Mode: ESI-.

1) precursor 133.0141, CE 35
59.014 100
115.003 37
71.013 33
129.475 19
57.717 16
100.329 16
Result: Composition C4H5O5-; not identified further. The spectrum may be mixed. It comes off at 582 s.
Assigned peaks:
m/z 59.014 C2H3O2- (C2H2O3 lost)
m/z 71.013 C3H3O2- (CH2O3 lost)
m/z 115.003 C4H3O4- (H2O lost)

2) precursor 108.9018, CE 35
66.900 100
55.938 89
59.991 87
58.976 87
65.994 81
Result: Reads as inorganic or metal-containing ion. It comes off at 585 s.

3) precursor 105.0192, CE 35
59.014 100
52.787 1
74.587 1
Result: Composition C3H5O4-; not identified further. A better scan would help confirm this. It comes off at 583 s.
Assigned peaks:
m/z 59.014 C2H3O2- (CH2O2 lost)

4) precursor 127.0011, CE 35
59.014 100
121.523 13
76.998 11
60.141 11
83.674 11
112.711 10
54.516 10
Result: Ion formula probably C3H4NaO4-. This ion alone may not settle the call. It comes off at 587 s.
Assigned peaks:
m/z 59.014 C2H3O2- (CHNaO2 lost)

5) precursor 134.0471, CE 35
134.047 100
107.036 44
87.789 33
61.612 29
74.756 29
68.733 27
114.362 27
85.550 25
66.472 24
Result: Composition C5H4N5-; not identified further. A better scan would help confirm this. Much of the strong signal is not assigned to this ion. It comes off at 582 s.

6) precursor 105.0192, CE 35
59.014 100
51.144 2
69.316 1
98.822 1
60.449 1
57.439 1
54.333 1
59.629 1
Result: Composition C3H5O4-; not identified further. A better scan would help confirm this. It comes off at 588 s.
Assigned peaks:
m/z 59.014 C2H3O2- (CH2O2 lost)

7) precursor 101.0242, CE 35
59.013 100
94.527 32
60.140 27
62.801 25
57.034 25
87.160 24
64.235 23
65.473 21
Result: Ion formula probably C4H5O3-. Much of the strong signal is not assigned to this ion. It comes off at 586 s.

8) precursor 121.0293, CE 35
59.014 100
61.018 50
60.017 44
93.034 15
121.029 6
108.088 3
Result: Ion C7H5O2-, likely [M-H]- of C7H6O2; structure open. It comes off at 584 s.

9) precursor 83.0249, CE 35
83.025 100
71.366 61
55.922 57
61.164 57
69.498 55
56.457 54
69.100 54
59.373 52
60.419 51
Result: Ion formula probably C3H3N2O-. A better scan would help confirm this. Much of the strong signal is not assigned to this ion. It comes off at 583 s.

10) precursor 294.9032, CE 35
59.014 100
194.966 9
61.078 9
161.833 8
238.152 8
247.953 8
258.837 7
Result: Likely salt cluster ion: C4H6O8ClK2-. A better scan would help confirm this. It comes off at 582 s.

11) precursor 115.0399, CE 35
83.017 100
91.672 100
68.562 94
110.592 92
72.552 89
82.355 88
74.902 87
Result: Ion formula probably C5H7O3-. A better scan would help confirm this. Much of the strong signal is not assigned to this ion. The spectrum may be mixed. It comes off at 584 s.

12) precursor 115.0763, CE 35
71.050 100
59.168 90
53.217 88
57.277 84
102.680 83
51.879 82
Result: Composition C6H11O2-; not identified further. A better scan would help confirm this. Much of the strong signal is not assigned to this ion. The spectrum may be mixed. It comes off at 588 s.

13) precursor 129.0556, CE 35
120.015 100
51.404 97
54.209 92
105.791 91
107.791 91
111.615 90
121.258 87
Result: Ion formula probably C6H9O3-. A better scan would help confirm this. Much of the strong signal is not assigned to this ion. It comes off at 582 s.

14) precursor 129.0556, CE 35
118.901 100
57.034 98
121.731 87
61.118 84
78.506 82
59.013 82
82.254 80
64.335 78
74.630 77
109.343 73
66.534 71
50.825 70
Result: Ion formula probably C6H9O3-. Much of the strong signal is not assigned to this ion. It comes off at 587 s.

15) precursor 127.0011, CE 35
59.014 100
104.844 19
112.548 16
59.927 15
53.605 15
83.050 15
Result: Ion C3H4NaO4-, likely [M+Na-2H]- of C3H6O4; structure open. This ion alone may not settle the call. It comes off at 582 s.
Assigned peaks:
m/z 59.014 C2H3O2- (CHNaO2 lost)

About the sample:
Sample origin: Vibrio cholerae
Mass spectrometer: Thermo Fusion Orbitrap
Run details: strain: N16961 background; method: hilic neg; material: bacterial cells; factor: mutanat; sample source: Bacterial origin
Project: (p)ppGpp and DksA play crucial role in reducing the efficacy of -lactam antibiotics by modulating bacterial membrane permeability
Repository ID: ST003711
